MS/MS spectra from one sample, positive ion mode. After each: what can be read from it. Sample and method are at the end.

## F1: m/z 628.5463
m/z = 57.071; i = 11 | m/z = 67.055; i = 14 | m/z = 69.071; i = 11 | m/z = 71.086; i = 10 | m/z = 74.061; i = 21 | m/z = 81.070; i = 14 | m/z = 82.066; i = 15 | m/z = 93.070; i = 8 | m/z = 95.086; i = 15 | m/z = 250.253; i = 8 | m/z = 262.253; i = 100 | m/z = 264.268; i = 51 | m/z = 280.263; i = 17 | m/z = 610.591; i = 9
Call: Fragments with one fitting formula: 95.086 C7H11+, 93.070 C7H9+, 82.066 C5H8N+, 81.070 C6H9+, 74.061 C3H8NO+, 71.086 C5H11+, 69.071 C5H9+, 67.055 C5H7+. Formula: undetermined. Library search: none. Observed at 16.1 min.

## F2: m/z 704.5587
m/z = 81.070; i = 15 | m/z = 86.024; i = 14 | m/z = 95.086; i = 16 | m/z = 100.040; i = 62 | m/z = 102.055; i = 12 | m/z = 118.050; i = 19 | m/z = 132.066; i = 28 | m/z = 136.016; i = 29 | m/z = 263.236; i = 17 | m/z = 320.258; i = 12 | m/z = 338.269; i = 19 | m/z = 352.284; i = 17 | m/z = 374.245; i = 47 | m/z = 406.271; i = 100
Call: Fragments with one fitting formula: 132.066 C5H10NO3+, 118.050 C4H8NO3+, 102.055 C4H8NO2+, 100.040 C4H6NO2+, 95.086 C7H11+, 86.024 C3H4NO2+, 81.070 C6H9+. Formula candidates: C41H74N3O6+ (83% of fragment height). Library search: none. Observed at 16.1 min.

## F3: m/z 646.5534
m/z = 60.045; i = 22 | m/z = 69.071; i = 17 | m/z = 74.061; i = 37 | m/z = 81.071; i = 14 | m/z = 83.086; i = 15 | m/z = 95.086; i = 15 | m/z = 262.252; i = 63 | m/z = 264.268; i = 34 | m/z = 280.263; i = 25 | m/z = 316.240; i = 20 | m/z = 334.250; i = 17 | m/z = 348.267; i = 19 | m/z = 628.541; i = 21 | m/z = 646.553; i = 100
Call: Fragments with one fitting formula: 95.086 C7H11+, 83.086 C6H11+, 81.071 C6H9+, 74.061 C3H8NO+. Formula: undetermined. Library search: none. Observed at 16.1 min.

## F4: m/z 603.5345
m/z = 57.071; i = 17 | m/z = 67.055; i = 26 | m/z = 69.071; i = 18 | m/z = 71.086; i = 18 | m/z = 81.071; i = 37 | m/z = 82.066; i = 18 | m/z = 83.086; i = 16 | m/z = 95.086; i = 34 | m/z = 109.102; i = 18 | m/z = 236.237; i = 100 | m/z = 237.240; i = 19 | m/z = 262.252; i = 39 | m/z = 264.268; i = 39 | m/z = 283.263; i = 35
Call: Best ion formula, uncertain: C39H71O4+. This spectrum alone may not be enough to confirm it. Observed at 16.1 min.
Peaks: 57.071: C4H9+; 67.055: C5H7+; 69.071: C5H9+; 71.086: C5H11+; 81.071: C6H9+; 83.086: C6H11+; 95.086: C7H11+; 109.102: C8H13+; 283.263: C18H35O2+

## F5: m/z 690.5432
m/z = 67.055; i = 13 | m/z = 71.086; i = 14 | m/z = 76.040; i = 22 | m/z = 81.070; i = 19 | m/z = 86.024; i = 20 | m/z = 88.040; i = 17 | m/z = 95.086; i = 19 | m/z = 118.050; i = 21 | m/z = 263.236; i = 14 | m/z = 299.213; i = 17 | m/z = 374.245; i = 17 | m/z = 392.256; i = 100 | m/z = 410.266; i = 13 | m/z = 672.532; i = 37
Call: Fragments with one fitting formula: 118.050 C4H8NO3+, 95.086 C7H11+, 88.040 C3H6NO2+, 86.024 C3H4NO2+, 81.070 C6H9+, 76.040 C2H6NO2+. Formula: undetermined. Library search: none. Observed at 16.1 min.

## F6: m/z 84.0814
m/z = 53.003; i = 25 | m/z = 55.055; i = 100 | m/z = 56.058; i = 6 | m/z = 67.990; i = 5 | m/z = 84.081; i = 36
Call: Best ion formula, uncertain: C5H10N+. Observed at 16.1 min.
Peaks: 55.055: C4H7+ (loss of CH3N); 84.081: C5H10N+ precursor

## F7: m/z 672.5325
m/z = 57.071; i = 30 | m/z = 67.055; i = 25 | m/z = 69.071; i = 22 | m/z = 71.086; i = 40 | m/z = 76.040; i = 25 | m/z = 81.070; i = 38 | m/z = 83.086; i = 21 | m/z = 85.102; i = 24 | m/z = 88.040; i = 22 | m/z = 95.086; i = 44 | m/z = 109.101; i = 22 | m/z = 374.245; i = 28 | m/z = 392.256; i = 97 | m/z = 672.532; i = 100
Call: Fragments with one fitting formula: 109.101 C8H13+, 95.086 C7H11+, 88.040 C3H6NO2+, 85.102 C6H13+, 83.086 C6H11+, 81.070 C6H9+, 76.040 C2H6NO2+, 71.086 C5H11+, 69.071 C5H9+. Formula: undetermined. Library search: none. Observed at 16.2 min.

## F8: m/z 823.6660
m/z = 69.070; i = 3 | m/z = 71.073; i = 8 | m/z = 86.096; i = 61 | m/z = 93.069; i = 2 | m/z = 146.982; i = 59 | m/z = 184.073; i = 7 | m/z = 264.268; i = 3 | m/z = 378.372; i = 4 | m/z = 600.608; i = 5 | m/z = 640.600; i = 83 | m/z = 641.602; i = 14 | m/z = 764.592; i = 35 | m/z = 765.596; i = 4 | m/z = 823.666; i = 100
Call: Composition C46H93N2NaO6P+; not identified further. Observed at 16.2 min.

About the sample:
Sample origin: Homo sapiens
Instrument: Q-Exactive MS
Study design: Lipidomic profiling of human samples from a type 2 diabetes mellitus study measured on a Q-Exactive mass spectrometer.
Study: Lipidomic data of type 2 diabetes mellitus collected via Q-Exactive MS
